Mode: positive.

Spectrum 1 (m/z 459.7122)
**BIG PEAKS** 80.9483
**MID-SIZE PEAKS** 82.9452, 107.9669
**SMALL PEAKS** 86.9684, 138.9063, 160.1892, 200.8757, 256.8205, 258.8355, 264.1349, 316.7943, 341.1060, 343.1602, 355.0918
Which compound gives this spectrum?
Reads as inorganic or metal-containing ion. Observed at 0.3 min.

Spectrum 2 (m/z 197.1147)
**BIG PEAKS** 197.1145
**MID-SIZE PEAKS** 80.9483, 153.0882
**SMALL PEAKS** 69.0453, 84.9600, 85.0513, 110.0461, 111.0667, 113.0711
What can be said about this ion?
Ion formula probably C7H13N6O+. Observed at 0.3 min.
Ranked candidates for C7H12N6O [M+H]+: 6-morpholin-4-yl-1,3,5-triazine-2,4-diamine, Nc1nc(N)nc(N2CCOCC2)n1 (0.35) | 4-[(4,6-diamino-1,3,5-triazin-2-yl)amino]butanal, Nc1nc(N)nc(NCCCC=O)n1 (0.06) | other (0.59)

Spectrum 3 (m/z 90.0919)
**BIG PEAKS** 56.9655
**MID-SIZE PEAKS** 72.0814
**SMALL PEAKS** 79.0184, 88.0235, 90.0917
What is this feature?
Neutral losses: H2O to 72.0814. Ion formula C4H12NO+; adduct and structure open. This scan alone may not settle the call. Much of the strong signal is not assigned to this ion. Observed at 3.0 min.

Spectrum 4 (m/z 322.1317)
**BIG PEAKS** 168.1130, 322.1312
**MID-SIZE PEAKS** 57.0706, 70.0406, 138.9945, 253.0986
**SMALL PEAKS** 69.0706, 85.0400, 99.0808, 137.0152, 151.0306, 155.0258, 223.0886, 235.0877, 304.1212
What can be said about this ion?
Neutral losses: H2O to 304.1212. Tentatively CC(C)(C)C(O)(CC(=O)c1ccc(Cl)cc1)Cn1cncn1 or a related isomer (C16H20ClN3O2, [M+H]+). Observed at 5.4 min.
Ranked candidates for C16H20ClN3O2 [M+H]+: CC(C)(C)C(O)(CC(=O)c1ccc(Cl)cc1)Cn1cncn1 (0.39) | other (0.61)

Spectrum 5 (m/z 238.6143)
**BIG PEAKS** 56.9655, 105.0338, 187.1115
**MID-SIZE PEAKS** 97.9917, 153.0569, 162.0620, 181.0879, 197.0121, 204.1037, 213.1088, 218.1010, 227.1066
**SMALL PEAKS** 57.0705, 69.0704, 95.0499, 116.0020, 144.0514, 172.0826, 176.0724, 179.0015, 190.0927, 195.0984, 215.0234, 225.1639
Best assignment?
Unknown. Observed at 6.1 min.

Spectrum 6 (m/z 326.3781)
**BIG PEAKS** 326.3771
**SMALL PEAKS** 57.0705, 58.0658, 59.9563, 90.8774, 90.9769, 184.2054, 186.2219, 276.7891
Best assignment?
[M]+ of C22H48N; probably Didecyl-dimethylammonium, CCCCCCCCCC[N+](C)(C)CCCCCCCCCC or a near isomer. Class: Organonitrogen compounds. Observed at 9.3 min.
Ranked candidates for C22H48N [M]+: Didecyl-dimethylammonium, CCCCCCCCCC[N+](C)(C)CCCCCCCCCC (0.47) | other (0.53)

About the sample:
Mass spectrometer: Q Exactive Plus
Extract: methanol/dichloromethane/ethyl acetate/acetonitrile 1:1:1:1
Setting: city: Ladera Ranch
State: CA
Method: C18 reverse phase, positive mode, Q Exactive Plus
Material: backyard soil
Title: Universtiy of Oklahoma USA soils 2019
